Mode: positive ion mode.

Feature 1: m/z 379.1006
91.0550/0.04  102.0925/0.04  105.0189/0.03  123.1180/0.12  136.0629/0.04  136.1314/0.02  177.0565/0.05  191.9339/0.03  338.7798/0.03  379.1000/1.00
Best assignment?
Best ion formula, uncertain: C16H20NaO9+. Another ion of the same compound would help confirm this. RT 167 s.

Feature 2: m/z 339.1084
80.9484/0.02  81.0340/0.02  99.0446/0.02  109.0291/0.02  127.0398/0.02  137.0598/0.10 [C8H9O2+]  145.0285/0.18 [C9H5O2+]  146.0329/0.01  175.0771/0.02  177.0547/1.00 [C10H9O3+]  178.0582/0.11  187.0775/0.02  279.1055/0.02  293.1165/0.02
What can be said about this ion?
Tentatively HY-N2723, COc1cc(C=CC(=O)OCC2OC(O)C(O)C(O)C2O)ccc1O or a related isomer (C16H20O9, [M+H-H2O]+). Class: Cinnamic acids and derivatives. Estimated probability 0.50. RT 167 s.
Possible structures for C16H20O9 [M+H-H2O]+ (probability): HY-N2723, COc1cc(C=CC(=O)OCC2OC(O)C(O)C(O)C2O)ccc1O 0.19; Feruloyl Hexoside, COc1cc(C=CC(=O)OC2OC(CO)C(O)C(O)C2O)ccc1O 0.14; none of these 0.67

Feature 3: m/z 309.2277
85.0287/0.03  99.0811/0.04 [C6H11O+]  107.0498/0.03  107.0865/0.03  117.0910/1.00 [C6H13O2+]  118.0956/0.03  135.1180/0.04  137.0611/0.05  175.1351/0.14  219.0827/0.04  245.0733/0.06  251.1088/0.09  279.1033/0.04  309.2296/0.03 [precursor]
What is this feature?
Ion C15H33O6+, likely [M+H]+ of C15H32O6; structure open. Class: Organooxygen compounds. This scan alone may not settle the call. Estimated probability 0.86. RT 167 s.
Possible structures for C15H32O6 [M+H]+ (probability): PPG (5), CC(O)COC(C)COC(C)COC(C)COC(C)CO 0.15; OCCCOCCCOCCCOCCCOCCCO 0.13; CC(O)COCC(C)OC(C)COCC(C)OC(C)CO 0.05; none of these 0.67

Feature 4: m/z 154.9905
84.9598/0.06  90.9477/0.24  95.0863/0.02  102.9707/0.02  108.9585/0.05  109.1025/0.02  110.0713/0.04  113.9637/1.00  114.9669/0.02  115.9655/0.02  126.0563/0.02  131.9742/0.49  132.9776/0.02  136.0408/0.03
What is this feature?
Likely inorganic or metal-containing ion. Estimated probability 0.80. RT 167 s.

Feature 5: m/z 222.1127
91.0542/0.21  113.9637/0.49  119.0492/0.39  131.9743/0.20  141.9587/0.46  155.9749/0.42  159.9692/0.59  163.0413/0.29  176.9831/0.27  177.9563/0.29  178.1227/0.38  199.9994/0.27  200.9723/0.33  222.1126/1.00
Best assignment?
Ion formula C12H16NO3+; adduct and structure open. This scan alone may not settle the call. Some main peaks are unassigned, so the spectrum may be mixed. RT 168 s.

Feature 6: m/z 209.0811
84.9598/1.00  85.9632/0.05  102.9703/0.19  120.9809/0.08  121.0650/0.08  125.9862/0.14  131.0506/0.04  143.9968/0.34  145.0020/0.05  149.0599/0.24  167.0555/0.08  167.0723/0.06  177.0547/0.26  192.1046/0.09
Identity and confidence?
Ion formula C11H13O4+; adduct and structure open. This scan alone may not settle the call. Some main peaks are unassigned, so the spectrum may be mixed. RT 168 s.

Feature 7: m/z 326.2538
85.0290/0.06 [C4H5O2+]  99.0811/0.07 [C6H11O+]  117.0911/1.00 [C6H13O2+]  118.0950/0.05  123.1176/0.16 [C9H15+]  137.0612/0.05  143.0954/0.05  145.0506/0.09 [C6H9O4+]  175.1327/0.41 [C9H19O3+]  185.0447/0.30  202.1102/0.23  309.2318/0.40  310.2348/0.05
Annotation?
Ion C15H36NO6+, likely [M+NH4]+ of C15H32O6; structure open. Class: Organooxygen compounds. This scan alone may not settle the call. Estimated probability 0.92. RT 170 s.
Possible structures for C15H32O6 [M+NH4]+ (probability): OCCCOCCCOCCCOCCCOCCCO 0.09; PPG (5), CC(O)COC(C)COC(C)COC(C)COC(C)CO 0.06; none of these 0.85

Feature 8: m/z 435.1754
75.0443/0.37 [C3H7O2+]  86.0971/0.06 [C5H12N+]  93.0546/1.00 [C3H9O3+]  106.0661/0.14 [C7H8N+]  132.0445/0.48 [C8H6NO+]  149.0256/0.23  150.0561/0.13  155.0719/0.15  209.1202/0.21 [C15H15N+•]  225.1047/0.06  227.1314/0.14 [C15H17NO+•]  239.1280/0.25 [C13H19O4+]  343.1337/0.07  417.1725/0.21
Annotation?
Ion C21H27N2O8+, likely [M+H]+ of C21H26N2O8; structure open. This scan alone may not settle the call. Estimated probability 0.75. RT 170 s.
Possible structures for C21H26N2O8 [M+H]+ (probability): O=C(Nc1ccc(Cc2ccc(NC(=O)OCC(O)CO)cc2)cc1)OCC(O)CO (in silico) 0.15; none of these 0.85

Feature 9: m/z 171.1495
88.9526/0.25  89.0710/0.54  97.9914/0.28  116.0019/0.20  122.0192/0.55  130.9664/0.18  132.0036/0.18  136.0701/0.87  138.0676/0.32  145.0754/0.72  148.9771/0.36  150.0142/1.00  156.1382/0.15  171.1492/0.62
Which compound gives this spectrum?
Best ion formula, uncertain: C9H19N2O+. The call may need more than this one scan. Some main peaks are unassigned, so the spectrum may be mixed. RT 171 s.

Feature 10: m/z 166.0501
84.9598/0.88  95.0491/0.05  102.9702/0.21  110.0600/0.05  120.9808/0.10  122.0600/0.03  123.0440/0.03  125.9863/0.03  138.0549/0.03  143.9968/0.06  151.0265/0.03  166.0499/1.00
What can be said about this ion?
Reads as calcium adduct ion (CaC2H12N3O3+). Estimated probability 0.59. RT 171 s.

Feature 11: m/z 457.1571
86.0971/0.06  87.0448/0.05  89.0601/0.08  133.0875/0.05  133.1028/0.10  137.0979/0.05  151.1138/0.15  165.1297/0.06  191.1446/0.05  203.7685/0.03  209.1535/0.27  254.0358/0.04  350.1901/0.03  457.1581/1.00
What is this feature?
Best ion formula, uncertain: C21H26N2NaO8+. Another ion of the same compound would help confirm this. RT 172 s.

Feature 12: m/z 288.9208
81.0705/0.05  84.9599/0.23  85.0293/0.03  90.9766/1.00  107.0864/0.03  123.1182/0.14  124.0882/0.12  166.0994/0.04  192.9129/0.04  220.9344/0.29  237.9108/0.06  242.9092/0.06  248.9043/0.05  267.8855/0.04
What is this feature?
Likely inorganic or metal-containing ion. Estimated probability 0.80. RT 172 s.

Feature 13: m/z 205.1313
113.9635/0.01  115.9643/0.01  141.0261/0.01  141.9783/0.01  147.0442/0.02  147.0803/0.02  150.0317/0.01  166.0499/0.41  178.1203/0.75 [C9H17NNaO+ (HCN lost)]  179.1237/0.08  196.1307/0.02  205.1312/1.00 [precursor]
Annotation?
Best ion formula, uncertain: C10H18N2NaO+. Estimated probability 0.64. RT 172 s.

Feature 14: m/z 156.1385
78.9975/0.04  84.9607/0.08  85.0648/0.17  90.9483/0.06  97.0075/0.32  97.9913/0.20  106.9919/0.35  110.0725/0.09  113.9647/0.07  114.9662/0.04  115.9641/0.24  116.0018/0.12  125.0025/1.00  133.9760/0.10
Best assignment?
Best ion formula, uncertain: C9H18NO+. May be an in-source fragment. Some main peaks are unassigned, so the spectrum may be mixed. RT 173 s.

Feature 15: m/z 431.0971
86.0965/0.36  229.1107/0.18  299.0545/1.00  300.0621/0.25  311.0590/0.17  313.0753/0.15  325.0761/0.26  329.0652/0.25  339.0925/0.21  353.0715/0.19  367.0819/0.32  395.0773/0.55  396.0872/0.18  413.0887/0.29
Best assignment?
Formula candidates: C18H19F3N2O5P+ (score 0.21, explains 96%). Mass differences fit 2 H2O to 395.0773, CH2O2 + H2O to 367.0819, C5H8O4 to 299.0545. Small ions: 86.0965 C5H12N+. RT 174 s.

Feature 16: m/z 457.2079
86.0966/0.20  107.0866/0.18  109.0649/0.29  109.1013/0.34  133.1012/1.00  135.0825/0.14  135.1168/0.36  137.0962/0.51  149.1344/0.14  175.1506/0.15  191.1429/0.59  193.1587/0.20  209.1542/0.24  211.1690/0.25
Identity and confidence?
Mass differences fit C12H20O10 to 133.1012. Small ions: 137.0962 C9H13O+, 135.1168 C10H15+, 133.1012 C10H13+, 109.1013 C8H13+, 109.0649 C7H9O+, 86.0966 C5H12N+. RT 175 s.

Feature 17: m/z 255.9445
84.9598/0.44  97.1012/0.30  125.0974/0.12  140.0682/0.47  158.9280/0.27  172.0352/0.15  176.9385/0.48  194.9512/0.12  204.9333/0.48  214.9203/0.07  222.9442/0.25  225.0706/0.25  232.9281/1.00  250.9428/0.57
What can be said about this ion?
Likely inorganic or metal-containing ion. Estimated probability 0.80. RT 176 s.

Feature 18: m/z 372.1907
82.8771/0.02  109.1028/0.02  137.0609/0.03  166.0522/0.28 [C11H6N2+•]  194.0446/0.34 [C9H8NO4+]  308.9636/0.02  344.0135/0.03  372.1893/1.00 [precursor]
Identity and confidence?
Ion C18H27N3NaO4+, likely [M+Na]+ of C18H27N3O4; structure open. Another ion of the same compound would help confirm this. Estimated probability 0.75. RT 177 s.

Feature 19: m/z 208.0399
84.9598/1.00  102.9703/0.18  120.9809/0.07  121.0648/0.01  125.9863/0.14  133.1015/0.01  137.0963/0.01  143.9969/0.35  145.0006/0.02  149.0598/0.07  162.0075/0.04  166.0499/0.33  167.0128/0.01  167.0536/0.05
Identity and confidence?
Reads as calcium adduct ion (CaC7H10N3O2+). This scan alone may not settle the call. Estimated probability 0.78. RT 178 s.

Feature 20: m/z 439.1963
83.0862/0.03  85.0291/0.05 [C4H5O2+]  105.0190/0.05 [C3H5O4+]  107.0867/0.12  127.0403/0.11  133.1012/1.00 [C10H13+]  134.1061/0.11  135.0814/0.05 [C9H11O+]  137.0961/0.39 [C9H13O+]  138.1006/0.04  149.1346/0.09  173.1342/0.05  191.1431/0.49 [C13H19O+]  192.1480/0.08
Which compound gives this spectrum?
Best ion formula, uncertain: C22H31O9+. Another ion of the same compound would help confirm this. Estimated probability 0.86. RT 178 s.

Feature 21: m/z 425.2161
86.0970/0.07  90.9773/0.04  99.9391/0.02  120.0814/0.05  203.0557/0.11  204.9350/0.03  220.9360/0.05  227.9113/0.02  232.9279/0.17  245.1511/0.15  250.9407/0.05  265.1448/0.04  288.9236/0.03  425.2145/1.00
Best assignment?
Mass differences fit C6H12O6 to 245.1511. Small ions: 120.0814 C8H10N+, 86.0970 C5H12N+. RT 178 s.

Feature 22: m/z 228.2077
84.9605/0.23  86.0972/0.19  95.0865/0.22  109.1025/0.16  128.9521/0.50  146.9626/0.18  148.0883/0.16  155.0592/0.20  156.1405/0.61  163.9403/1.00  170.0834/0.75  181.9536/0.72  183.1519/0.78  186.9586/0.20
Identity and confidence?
Best ion formula, uncertain: C12H26N3O+. This scan alone may not settle the call. RT 178 s.

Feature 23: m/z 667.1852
86.0975/0.08  94.9378/0.06  102.0924/0.09  329.0833/0.48 [C12H18NaO9+]  330.0936/0.07  361.0894/1.00 [C16H18NaO8+]  362.0988/0.14  428.0814/0.06  452.4805/0.07  455.0590/0.06  667.1859/0.75 [precursor]
Identity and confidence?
Ion C28H36NaO17+, likely [M+Na]+ of C28H36O17; structure open. Class: Carboxylic acids and derivatives. Estimated probability 0.73. RT 179 s.

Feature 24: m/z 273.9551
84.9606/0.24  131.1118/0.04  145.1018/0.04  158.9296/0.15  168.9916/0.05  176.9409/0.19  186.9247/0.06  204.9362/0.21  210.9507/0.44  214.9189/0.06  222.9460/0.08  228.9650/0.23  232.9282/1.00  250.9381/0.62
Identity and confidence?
Likely inorganic or metal-containing ion. Estimated probability 0.80. RT 179 s.

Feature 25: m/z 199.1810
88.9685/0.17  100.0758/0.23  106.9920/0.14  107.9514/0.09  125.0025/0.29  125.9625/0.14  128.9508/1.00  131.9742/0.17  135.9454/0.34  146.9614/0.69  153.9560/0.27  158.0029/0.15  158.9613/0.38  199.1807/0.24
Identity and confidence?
Best ion formula, uncertain: C11H23N2O+. The call may need more than this one scan. Some main peaks are unassigned, so the spectrum may be mixed. RT 179 s.

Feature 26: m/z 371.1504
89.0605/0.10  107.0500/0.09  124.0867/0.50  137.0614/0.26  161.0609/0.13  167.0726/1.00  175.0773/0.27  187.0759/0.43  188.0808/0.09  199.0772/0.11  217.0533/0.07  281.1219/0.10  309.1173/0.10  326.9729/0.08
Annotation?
Best ion formula, uncertain: C21H23O6+. This scan alone may not settle the call. Some main peaks are unassigned, so the spectrum may be mixed. RT 180 s.

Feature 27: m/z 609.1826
85.0286/0.20 [C4H5O2+]  299.0544/0.66 [C16H11O6+]  315.0491/0.69 [C16H11O7+]  329.0646/0.19 [C17H13O7+]  339.0923/0.35 [C12H19O11+]  360.1074/0.43  367.0810/0.54 [C20H15O7+]  395.0758/1.00  396.0794/0.27  409.0914/0.26  413.0865/0.58 [C21H17O9+]  427.1027/0.31 [C22H19O9+]  431.0970/0.30 [C21H19O10+]  445.1135/0.19 [C22H21O10+]
Identity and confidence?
Ion formula C28H33O15+; adduct and structure open. Class: Flavonoids. Estimated probability 0.99. RT 180 s.

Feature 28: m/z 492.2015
121.0660/0.14  124.0884/0.05  137.0597/1.00 [C8H9O2+]  138.0647/0.04  161.0613/0.06  163.0766/0.04  175.0755/0.33 [C11H11O2+]  187.0773/0.07  201.0574/0.05  203.0718/0.04  251.0733/0.04  265.0879/0.05  279.1017/0.04 [C18H15O3+]  311.1296/0.05
What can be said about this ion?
Best ion formula, uncertain: C28H30NO7+. Estimated probability 0.83. RT 180 s.

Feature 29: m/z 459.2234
95.0856/0.19 [C7H11+]  107.0856/0.11 [C8H11+]  109.1012/0.77 [C8H13+]  119.0856/0.39 [C9H11+]  121.1013/0.12 [C9H13+]  133.1029/0.21  135.1168/0.98 [C10H15+]  136.1203/0.11  137.0963/0.15 [C9H13O+]  175.1481/0.62 [C13H19+]  193.1587/0.72 [C13H21O+]  194.1651/0.13  211.1694/1.00 [C13H23O2+]  212.1730/0.17
Best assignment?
Tentatively CC1=CC(=O)CC(C)(C)C1CCC(C)OC1OC(COC(=O)CC(=O)O)C(O)C(O)C1O or a related isomer (C22H34O10, [M+H]+). Class: Fatty Acyls. Estimated probability 0.68. RT 181 s.
Possible structures for C22H34O10 [M+H]+ (probability): CC1=CC(=O)CC(C)(C)C1CCC(C)OC1OC(COC(=O)CC(=O)O)C(O)C(O)C1O 0.68; none of these 0.32

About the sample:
Organism or sample type: Zea mays with Bacillus subtilis
Mass spectrometer: Q-Exactive
Preparation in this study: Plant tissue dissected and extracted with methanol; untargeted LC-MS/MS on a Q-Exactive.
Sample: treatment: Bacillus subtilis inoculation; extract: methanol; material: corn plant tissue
Study: Corn-Bacillus Interaction V
Tags: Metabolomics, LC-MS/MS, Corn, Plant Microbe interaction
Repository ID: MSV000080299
